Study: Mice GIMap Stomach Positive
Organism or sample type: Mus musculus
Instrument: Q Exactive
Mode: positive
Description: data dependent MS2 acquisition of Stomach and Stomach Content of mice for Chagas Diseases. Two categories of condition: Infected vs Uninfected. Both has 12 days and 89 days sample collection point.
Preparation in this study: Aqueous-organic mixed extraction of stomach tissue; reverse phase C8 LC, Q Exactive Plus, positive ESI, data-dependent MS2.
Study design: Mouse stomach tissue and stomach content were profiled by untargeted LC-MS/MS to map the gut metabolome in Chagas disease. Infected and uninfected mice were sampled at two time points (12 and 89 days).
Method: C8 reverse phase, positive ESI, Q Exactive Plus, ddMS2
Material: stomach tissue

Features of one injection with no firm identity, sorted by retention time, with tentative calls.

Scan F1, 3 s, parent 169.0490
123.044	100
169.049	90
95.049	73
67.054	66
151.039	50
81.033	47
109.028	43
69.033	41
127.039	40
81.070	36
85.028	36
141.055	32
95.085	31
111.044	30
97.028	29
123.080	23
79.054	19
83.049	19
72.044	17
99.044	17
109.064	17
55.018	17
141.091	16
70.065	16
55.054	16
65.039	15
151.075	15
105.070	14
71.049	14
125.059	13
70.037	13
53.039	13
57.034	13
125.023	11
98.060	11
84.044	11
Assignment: Mass differences fit H2O to 151.039, CH2O2 to 123.044, C2H4O2 to 109.028, C2H2O3 to 95.049. Low-mass fragments fit 141.055 C7H9O3+, 127.039 C6H7O3+, 125.059 C7H9O2+, 125.023 C6H5O3+, 123.044 C7H7O2+, 111.044 C6H7O2+, 109.064 C7H9O+, 109.028 C6H5O2+, 99.044 C5H7O2+, 97.028 C5H5O2+, 95.049 C6H7O+, 85.028 C4H5O2+, 83.049 C5H7O+, 81.070 C6H9+, 81.033 C5H5O+, 79.054 C6H7+, 71.049 C4H7O+, 69.033 C4H5O+, 67.054 C5H7+, 65.039 C5H5+, 57.034 C3H5O+, 55.054 C4H7+, 55.018 C3H3O+, 53.039 C4H5+. No confident formula. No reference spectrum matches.

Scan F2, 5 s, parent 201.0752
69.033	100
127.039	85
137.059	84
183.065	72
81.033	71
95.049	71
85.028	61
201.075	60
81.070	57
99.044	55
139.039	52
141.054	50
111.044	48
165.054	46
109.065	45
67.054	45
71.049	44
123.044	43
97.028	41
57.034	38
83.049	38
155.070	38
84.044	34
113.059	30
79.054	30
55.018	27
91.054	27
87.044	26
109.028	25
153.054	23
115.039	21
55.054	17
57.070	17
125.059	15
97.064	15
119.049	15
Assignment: Mass differences fit H2O to 183.065, C2H4O2 to 141.054, CH2O2 + H2O to 137.059, C5H8O4 to 69.033. Low-mass fragments fit 155.070 C8H11O3+, 153.054 C8H9O3+, 141.054 C7H9O3+, 139.039 C7H7O3+, 137.059 C8H9O2+, 127.039 C6H7O3+, 125.059 C7H9O2+, 123.044 C7H7O2+, 115.039 C5H7O3+, 113.059 C6H9O2+, 111.044 C6H7O2+, 109.065 C7H9O+, 109.028 C6H5O2+, 99.044 C5H7O2+, 97.064 C6H9O+, 97.028 C5H5O2+, 95.049 C6H7O+, 91.054 C7H7+, 87.044 C4H7O2+, 85.028 C4H5O2+, 84.044 C4H6NO+, 83.049 C5H7O+, 81.070 C6H9+, 81.033 C5H5O+, 79.054 C6H7+, 71.049 C4H7O+, 69.033 C4H5O+, 67.054 C5H7+, 57.070 C4H9+, 57.034 C3H5O+, 55.054 C4H7+, 55.018 C3H3O+. No confident formula. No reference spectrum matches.

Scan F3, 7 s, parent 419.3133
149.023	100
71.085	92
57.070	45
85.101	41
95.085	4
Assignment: C26H43O4+; most likely C26H42O4 as [M+H]+. No structure assigned. Likely class: Benzene and substituted derivatives. (p = 0.97).
Annotated peaks: 57.070 C4H9+; 71.085 C5H11+; 85.101 C6H13+; 95.085 C7H11+; 149.023 C8H5O3+
Structure candidates for C26H42O4 [M+H]+, most likely first: Diisononyl phthalate, CC(C)CCCCCCOC(=O)c1ccccc1C(=O)OCCCCCCC(C)C, p=30%; Bis(3,5,5-trimethylhexyl) phthalate, CC(CCOC(=O)c1ccccc1C(=O)OCCC(C)CC(C)(C)C)CC(C)(C)C, p=5%; bis(2,4-dimethylheptyl) benzene-1,2-dicarboxylate, CCCC(C)CC(C)COC(=O)c1ccccc1C(=O)OCC(C)CC(C)CCC, p=3%; not listed, p=62%

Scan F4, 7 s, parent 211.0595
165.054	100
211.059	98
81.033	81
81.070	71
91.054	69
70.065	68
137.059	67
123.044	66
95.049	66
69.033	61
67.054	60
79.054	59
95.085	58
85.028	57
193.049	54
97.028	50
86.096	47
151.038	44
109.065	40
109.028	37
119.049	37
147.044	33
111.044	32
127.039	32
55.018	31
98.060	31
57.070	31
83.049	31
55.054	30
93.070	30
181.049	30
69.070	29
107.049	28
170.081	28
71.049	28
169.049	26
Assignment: Mass differences fit H2O to 193.049, CH2O2 to 165.054, C2H4O2 to 151.038, C2H2O3 to 137.059. Low-mass fragments fit 169.049 C8H9O4+, 137.059 C8H9O2+, 127.039 C6H7O3+, 123.044 C7H7O2+, 111.044 C6H7O2+, 109.065 C7H9O+, 109.028 C6H5O2+, 107.049 C7H7O+, 97.028 C5H5O2+, 95.049 C6H7O+, 93.070 C7H9+, 91.054 C7H7+, 85.028 C4H5O2+, 83.049 C5H7O+, 81.070 C6H9+, 81.033 C5H5O+, 79.054 C6H7+, 71.049 C4H7O+, 69.070 C5H9+, 69.033 C4H5O+, 67.054 C5H7+, 57.070 C4H9+, 55.054 C4H7+, 55.018 C3H3O+. No confident formula. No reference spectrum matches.

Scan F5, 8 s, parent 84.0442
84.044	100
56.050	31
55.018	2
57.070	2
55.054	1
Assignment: C4H6NO+; most likely C4H5NO as [M+H]+. No structure assigned. (p = 0.83).
Annotated peaks: 55.018 C3H3O+ (CH3N lost); 56.050 C3H6N+ (CO lost); 84.044 C4H6NO+ precursor

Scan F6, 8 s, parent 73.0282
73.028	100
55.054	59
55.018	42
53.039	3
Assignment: C3H5O2+; most likely C3H4O2 as [M+H]+. No structure assigned.

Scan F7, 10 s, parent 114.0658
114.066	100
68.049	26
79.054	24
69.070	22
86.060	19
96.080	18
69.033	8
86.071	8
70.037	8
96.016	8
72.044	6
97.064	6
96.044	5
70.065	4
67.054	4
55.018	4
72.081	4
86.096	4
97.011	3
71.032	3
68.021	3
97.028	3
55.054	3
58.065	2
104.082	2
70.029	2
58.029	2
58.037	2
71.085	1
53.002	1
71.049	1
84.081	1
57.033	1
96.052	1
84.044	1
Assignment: Composition C4H8N3O+; not identified further. A better scan would help confirm this.

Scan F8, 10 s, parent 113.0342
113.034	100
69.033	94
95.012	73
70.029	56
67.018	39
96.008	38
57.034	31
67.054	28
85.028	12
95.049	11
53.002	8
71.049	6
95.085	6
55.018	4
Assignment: Likely Uracil, O=c1cc[nH]c(=O)[nH]1 (C4H4N2O2, [M+H]+).

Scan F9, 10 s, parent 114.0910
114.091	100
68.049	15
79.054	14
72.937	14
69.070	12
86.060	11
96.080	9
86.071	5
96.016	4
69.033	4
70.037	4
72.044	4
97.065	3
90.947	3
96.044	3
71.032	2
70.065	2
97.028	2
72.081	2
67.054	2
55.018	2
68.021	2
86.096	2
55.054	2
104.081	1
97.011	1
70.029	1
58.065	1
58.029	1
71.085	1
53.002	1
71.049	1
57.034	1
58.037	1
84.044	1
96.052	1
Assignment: [M+H]+ of C6H11NO; best candidate, uncertain: Caprolactam, OC1=NCCCCC1. (p = 0.53).
Annotated peaks: 53.002 C3HO+ (C3H11N lost); 55.018 C3H3O+ (C3H9N lost); 55.054 C4H7+ (C2H5NO lost); 57.034 C3H5O+ (C3H7N lost); 58.029 C2H4NO+ (C4H8 lost); 58.065 C3H8N+ (C3H4O lost); 67.054 C5H7+ (CH5NO lost); 68.049 C4H6N+ (C2H6O lost); 69.033 C4H5O+ (C2H7N lost); 69.070 C5H9+ (CH3NO lost); 70.029 C3H4NO+ (C3H8 lost); 70.065 C4H8N+ (C2H4O lost); 71.049 C4H7O+ (C2H5N lost); 71.085 C5H11+ (HNCO lost); 72.044 C3H6NO+ (C3H6 lost); 72.081 C4H10N+ (C2H2O lost); 79.054 C6H7+ (H2O + NH3 lost); 84.044 C4H6NO+ (C2H6 lost); 86.060 C4H8NO+ (C2H4 lost); 86.096 C5H12N+ (CO lost); 96.080 C6H10N+ (H2O lost); 97.065 C6H9O+ (NH3 lost); 114.091 C6H12NO+ precursor
Structure candidates, most likely first: Caprolactam, OC1=NCCCCC1 as [M+H]+, p=53%; Aminocaproic acid, NCCCCCC(=O)O as [M+H-H2O]+, p=4%; not listed, p=43%

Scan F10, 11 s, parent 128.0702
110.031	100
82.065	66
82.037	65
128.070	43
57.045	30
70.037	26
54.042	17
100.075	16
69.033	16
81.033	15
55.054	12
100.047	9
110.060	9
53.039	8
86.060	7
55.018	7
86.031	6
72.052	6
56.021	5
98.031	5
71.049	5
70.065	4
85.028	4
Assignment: Composition C6H10NO2+; not identified further. A better scan would help confirm this.

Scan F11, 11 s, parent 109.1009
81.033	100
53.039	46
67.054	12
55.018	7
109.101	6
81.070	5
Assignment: Composition C8H13+; not identified further. May be an in-source fragment. Some main peaks are unassigned, so the spectrum may be mixed.

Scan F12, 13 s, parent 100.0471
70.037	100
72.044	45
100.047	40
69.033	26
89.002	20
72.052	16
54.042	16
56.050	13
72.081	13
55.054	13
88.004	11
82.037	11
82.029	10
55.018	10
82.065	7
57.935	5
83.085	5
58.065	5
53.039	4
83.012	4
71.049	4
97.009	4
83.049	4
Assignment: Composition C5H7O2+; not identified further. The selected precursor is its M+1 isotope peak.

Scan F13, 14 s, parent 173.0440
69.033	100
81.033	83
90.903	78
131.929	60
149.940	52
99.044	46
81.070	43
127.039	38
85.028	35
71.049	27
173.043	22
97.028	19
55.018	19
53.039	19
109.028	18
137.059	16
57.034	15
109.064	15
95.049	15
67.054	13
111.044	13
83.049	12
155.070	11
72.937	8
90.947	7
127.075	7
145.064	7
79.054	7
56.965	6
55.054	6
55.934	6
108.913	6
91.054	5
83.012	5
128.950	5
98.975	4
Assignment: Composition C7H9O5+; not identified further. A better scan would help confirm this. (p = 0.92).
Annotated peaks: 53.039 C4H5+; 55.018 C3H3O+; 55.054 C4H7+; 57.034 C3H5O+; 67.054 C5H7+; 69.033 C4H5O+; 71.049 C4H7O+; 81.033 C5H5O+ (C2H4O4 lost); 83.012 C4H3O2+ (C3H6O3 lost); 83.049 C5H7O+ (C2H2O4 lost); 85.028 C4H5O2+ (C3H4O3 lost); 95.049 C6H7O+ (CH2O4 lost); 97.028 C5H5O2+ (C2H4O3 lost); 99.044 C5H7O2+ (C2H2O3 lost); 109.028 C6H5O2+ (CH2O2 + H2O lost); 111.044 C6H7O2+ (CH2O3 lost); 127.039 C6H7O3+ (CH2O2 lost); 173.043 C7H9O5+ precursor

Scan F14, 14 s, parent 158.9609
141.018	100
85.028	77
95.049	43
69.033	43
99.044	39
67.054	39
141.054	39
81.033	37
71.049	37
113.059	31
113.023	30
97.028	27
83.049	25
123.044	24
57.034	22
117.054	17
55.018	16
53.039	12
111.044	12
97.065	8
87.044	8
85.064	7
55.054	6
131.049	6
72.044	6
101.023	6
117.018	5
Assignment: Likely iron adduct ion: FeC3H5NO3+. A better scan would help confirm this. (p = 0.95)

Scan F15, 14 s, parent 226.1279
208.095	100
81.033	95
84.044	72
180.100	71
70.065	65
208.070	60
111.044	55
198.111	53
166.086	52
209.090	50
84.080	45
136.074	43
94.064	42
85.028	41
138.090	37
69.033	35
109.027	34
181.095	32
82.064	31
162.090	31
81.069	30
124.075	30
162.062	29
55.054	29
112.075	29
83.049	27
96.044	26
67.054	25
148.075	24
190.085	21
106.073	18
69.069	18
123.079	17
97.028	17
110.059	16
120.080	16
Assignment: Tentative composition C8H20NO6+. This spectrum alone may not be enough to confirm it. (p = 0.76).
Annotated peaks: 55.054 C4H7+; 67.054 C5H7+; 69.033 C4H5O+; 69.069 C5H9+; 81.033 C5H5O+; 81.069 C6H9+; 83.049 C5H7O+; 85.028 C4H5O2+; 97.028 C5H5O2+; 109.027 C6H5O2+; 111.044 C6H7O2+
